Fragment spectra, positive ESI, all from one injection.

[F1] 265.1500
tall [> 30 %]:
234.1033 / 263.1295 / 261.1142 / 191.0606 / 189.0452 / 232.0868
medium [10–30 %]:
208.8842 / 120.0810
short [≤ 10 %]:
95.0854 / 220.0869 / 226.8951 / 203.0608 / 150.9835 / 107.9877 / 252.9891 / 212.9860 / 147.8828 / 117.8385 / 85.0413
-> Small ions: 120.0810 C8H10N+. Formula: undetermined. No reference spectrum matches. Retention 0.9 min.

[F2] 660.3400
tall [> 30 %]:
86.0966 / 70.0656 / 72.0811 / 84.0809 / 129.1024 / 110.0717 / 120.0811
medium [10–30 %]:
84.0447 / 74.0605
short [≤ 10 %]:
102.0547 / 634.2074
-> Tentative composition C31H51KN5O8+. This ion alone may not settle the call. Retention 4.3 min.

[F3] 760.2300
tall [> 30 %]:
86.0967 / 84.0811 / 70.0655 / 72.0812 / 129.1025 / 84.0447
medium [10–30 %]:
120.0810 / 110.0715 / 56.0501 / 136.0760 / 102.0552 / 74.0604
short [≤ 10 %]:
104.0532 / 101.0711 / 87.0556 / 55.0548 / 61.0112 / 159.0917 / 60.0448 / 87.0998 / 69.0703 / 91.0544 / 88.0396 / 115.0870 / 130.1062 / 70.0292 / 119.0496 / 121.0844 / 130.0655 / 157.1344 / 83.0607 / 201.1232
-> Small ions: 129.1025 C6H13N2O+, 86.0967 C5H12N+, 84.0811 C5H10N+, 72.0812 C4H10N+, 70.0655 C4H8N+. Possible markers: 86.0967 (leucine or isoleucine immonium), 84.0811 (lysine or pipecolate immonium), 70.0655 (proline immonium). Formula: undetermined. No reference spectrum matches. Retention 4.7 min.

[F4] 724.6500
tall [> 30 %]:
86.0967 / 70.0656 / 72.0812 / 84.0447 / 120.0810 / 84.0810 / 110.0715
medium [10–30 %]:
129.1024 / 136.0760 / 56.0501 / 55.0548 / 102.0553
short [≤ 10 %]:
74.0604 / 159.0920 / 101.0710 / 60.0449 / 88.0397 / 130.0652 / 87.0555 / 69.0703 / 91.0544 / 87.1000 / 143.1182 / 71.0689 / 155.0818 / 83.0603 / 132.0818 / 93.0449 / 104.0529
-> Small ions: 120.0810 C8H10N+, 86.0967 C5H12N+, 84.0447 C4H6NO+, 72.0812 C4H10N+, 70.0656 C4H8N+. Possible markers: 120.0810 (phenylalanine immonium), 86.0967 (leucine or isoleucine immonium), 84.0447 (glutamate or glutamine fragment). Formula: undetermined. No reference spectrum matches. Retention 4.7 min.

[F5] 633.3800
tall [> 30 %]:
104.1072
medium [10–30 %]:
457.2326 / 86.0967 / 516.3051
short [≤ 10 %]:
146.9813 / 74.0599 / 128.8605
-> Small ions: 104.1072 C5H14NO+, 86.0967 C5H12N+. Possible markers: 104.1072 (choline), 86.0967 (leucine or isoleucine immonium). Formula: undetermined. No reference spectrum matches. Retention 5.9 min.

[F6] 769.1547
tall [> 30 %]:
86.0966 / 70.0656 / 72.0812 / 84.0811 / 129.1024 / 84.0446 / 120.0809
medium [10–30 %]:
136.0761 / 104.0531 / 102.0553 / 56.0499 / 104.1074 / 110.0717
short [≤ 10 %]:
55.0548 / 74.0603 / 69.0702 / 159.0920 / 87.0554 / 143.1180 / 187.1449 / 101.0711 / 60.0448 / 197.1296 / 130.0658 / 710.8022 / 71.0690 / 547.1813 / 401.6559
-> Small ions: 129.1024 C6H13N2O+, 86.0966 C5H12N+, 84.0811 C5H10N+, 72.0812 C4H10N+, 70.0656 C4H8N+. Possible markers: 86.0966 (leucine or isoleucine immonium), 84.0811 (lysine or pipecolate immonium), 70.0656 (proline immonium). Formula: undetermined. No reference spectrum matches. Retention 6.1 min.

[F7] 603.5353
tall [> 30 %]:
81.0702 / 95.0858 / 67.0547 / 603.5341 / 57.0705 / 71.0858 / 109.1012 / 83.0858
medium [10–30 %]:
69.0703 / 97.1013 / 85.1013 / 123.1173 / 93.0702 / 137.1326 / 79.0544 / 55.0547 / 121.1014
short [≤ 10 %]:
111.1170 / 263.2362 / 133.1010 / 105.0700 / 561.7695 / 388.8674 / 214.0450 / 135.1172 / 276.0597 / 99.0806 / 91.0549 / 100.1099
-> Assigned ions: 109.1012 C8H13+, 95.0858 C7H11+, 81.0702 C6H9+, 71.0858 C5H11+, 67.0547 C5H7+, 57.0705 C4H9+. Tentative composition C39H71O4+. Retention 9.0 min.

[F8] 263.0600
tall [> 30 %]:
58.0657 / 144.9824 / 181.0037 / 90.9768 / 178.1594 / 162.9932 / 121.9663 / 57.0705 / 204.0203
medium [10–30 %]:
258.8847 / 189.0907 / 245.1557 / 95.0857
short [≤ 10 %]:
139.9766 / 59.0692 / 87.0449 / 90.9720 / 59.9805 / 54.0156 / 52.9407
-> Small ions: 95.0857 C7H11+, 87.0449 C4H7O2+, 58.0657 C3H8N+, 57.0705 C4H9+. Formula: undetermined. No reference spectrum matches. Retention 11.8 min.

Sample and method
Organism: Mus musculus
MS platform: Q Exactive
Material: colon
Method: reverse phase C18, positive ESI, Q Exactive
Extract: methanol-water (1:1)
Title: ABX 3D Mouse Plates 1-16
Tags: 3DMouse
